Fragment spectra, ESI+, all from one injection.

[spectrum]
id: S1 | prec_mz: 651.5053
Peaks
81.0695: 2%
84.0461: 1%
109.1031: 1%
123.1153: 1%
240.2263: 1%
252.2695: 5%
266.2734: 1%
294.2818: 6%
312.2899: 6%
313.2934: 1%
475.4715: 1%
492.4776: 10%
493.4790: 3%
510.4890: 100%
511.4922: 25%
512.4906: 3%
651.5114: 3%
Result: Tentatively the lipid PE-Cer 32:0;O3 (C34H71N2O7P, [M+H]+). Eluted at 421 s.
Peaks:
- m/z 252.2695 C17H34N+
- m/z 312.2899 C19H38NO2+
- m/z 492.4776 C32H62NO2+
- m/z 510.4890 C32H64NO3+
- m/z 651.5114 C34H72N2O7P+ precursor

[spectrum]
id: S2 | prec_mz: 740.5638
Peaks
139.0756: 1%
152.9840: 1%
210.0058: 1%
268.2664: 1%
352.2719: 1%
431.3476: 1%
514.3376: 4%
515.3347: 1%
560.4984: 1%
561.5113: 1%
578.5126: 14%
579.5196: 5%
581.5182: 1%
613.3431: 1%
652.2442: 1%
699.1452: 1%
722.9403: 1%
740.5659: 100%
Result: Tentatively the lipid HexCer 34:0;O3 (C40H79NO9, [M+Na]+). Eluted at 477 s.
Peaks:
- m/z 139.0756 C8H11O2+
- m/z 431.3476 C26H48NaO3+
- m/z 560.4984 C34H67NNaO3+
- m/z 561.5113 C33H69O6+
- m/z 740.5659 C40H79NNaO9+ precursor

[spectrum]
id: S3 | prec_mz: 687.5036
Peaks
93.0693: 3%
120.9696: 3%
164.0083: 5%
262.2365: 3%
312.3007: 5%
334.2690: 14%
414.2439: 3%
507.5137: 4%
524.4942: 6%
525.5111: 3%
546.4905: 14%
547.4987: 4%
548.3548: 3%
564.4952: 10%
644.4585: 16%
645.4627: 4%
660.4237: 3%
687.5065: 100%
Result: Likely the lipid PE-Cer 33:0;O3 (C35H73N2O7P, [M+Na]+). This ion alone may not settle the call. Eluted at 460 s.
Peaks:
- m/z 93.0693 C7H9+
- m/z 164.0083 C2H8NNaO4P+
- m/z 262.2365 C14H32NO3+
- m/z 334.2690 C19H37NNaO2+
- m/z 507.5137 C34H67O2+
- m/z 564.4952 C33H67NNaO4+
- m/z 644.4585 C33H68NNaO7P+ loss of C2H5N
- m/z 687.5065 C35H73N2NaO7P+ precursor

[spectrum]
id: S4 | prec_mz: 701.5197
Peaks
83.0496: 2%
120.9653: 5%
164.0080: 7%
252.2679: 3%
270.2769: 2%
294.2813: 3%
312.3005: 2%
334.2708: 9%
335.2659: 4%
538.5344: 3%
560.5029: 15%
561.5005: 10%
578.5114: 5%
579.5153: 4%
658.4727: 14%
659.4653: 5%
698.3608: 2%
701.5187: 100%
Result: Tentatively the lipid PE-Cer 34:0;O3 (C36H75N2O7P, [M+Na]+). This ion alone may not settle the call. Eluted at 490 s.
Peaks:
- m/z 83.0496 C5H7O+
- m/z 164.0080 C2H8NNaO4P+
- m/z 252.2679 C17H34N+
- m/z 270.2769 C17H36NO+
- m/z 578.5114 C34H69NNaO4+
- m/z 658.4727 C34H70NNaO7P+ loss of C2H5N
- m/z 701.5187 C36H75N2NaO7P+ precursor

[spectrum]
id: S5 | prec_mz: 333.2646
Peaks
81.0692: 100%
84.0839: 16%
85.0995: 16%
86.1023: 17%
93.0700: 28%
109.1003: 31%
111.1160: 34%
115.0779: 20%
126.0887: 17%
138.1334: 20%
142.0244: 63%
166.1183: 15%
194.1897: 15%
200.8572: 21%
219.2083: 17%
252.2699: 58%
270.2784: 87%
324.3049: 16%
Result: Low-mass fragments fit 111.1160 C8H15+, 93.0700 C7H9+, 81.0692 C6H9+. Formula: undetermined. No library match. Eluted at 459 s.

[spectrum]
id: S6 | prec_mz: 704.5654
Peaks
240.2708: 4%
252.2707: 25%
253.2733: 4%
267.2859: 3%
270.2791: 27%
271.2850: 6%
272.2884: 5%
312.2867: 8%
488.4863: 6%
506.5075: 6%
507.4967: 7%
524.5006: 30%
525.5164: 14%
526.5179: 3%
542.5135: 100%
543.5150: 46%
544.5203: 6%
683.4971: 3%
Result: Ion C39H78NO9+, likely [M+H]+ of C39H77NO9; structure open. Eluted at 460 s.
Peaks:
- m/z 270.2791 C17H36NO+
- m/z 312.2867 C19H38NO2+
- m/z 524.5006 C33H66NO3+
- m/z 542.5135 C33H68NO4+

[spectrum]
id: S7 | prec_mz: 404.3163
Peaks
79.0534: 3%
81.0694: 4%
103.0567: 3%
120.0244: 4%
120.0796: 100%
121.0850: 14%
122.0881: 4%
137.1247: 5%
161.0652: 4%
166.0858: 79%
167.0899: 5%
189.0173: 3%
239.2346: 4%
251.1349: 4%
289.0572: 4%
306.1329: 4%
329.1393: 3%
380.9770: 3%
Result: Likely Phe-C16:0, CCCCCCCCCCCCCCCC(=O)NC(Cc1ccccc1)C(=O)O or a close isomer (C25H41NO3, [M+H]+). Eluted at 399 s.
Peaks:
- m/z 120.0796 C8H10N+
- m/z 166.0858 C9H12NO2+
- m/z 239.2346 C16H31O+
Ranked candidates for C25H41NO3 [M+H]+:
- 86% Phe-C16:0, CCCCCCCCCCCCCCCC(=O)NC(Cc1ccccc1)C(=O)O
- 14% something else

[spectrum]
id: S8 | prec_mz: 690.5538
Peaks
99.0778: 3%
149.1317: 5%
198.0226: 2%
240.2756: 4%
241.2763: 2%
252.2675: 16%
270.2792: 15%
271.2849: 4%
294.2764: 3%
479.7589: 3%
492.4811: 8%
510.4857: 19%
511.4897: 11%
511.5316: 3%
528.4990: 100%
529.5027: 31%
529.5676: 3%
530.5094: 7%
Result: Tentatively the lipid HexCer 32:0;O3 (C38H75NO9, [M+H]+). Eluted at 444 s.
Peaks:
- m/z 149.1317 C11H17+
- m/z 252.2675 C17H34N+
- m/z 270.2792 C17H36NO+
- m/z 510.4857 C32H64NO3+
- m/z 511.4897 C36H63O+
- m/z 528.4990 C32H66NO4+
- m/z 530.5094 C32H68NO4+

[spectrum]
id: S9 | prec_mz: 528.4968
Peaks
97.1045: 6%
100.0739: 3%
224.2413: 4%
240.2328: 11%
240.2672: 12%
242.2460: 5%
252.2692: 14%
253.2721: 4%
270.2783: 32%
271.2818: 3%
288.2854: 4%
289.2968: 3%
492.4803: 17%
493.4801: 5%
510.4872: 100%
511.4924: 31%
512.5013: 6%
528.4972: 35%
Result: Ion C32H66NO4+, likely [M+H]+ of C32H65NO4; structure open. Eluted at 488 s.
Peaks:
- m/z 240.2328 C15H30NO+
- m/z 240.2672 C16H34N+
- m/z 242.2460 C15H32NO+
- m/z 252.2692 C17H34N+
- m/z 270.2783 C17H36NO+
- m/z 510.4872 C32H64NO3+ loss of H2O
- m/z 528.4972 C32H66NO4+ precursor

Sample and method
Study organism: Homo sapiens
Mass spectrometer: maXis
Material: culture supernatant
Strain: Bacteroides fragilis 3 1 12
Setting: anaerobic
Medium: tryptic soy broth
Method: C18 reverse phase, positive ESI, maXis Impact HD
Extract: SPE, 100% methanol elution
Title: HMP cultures full set
MassIVE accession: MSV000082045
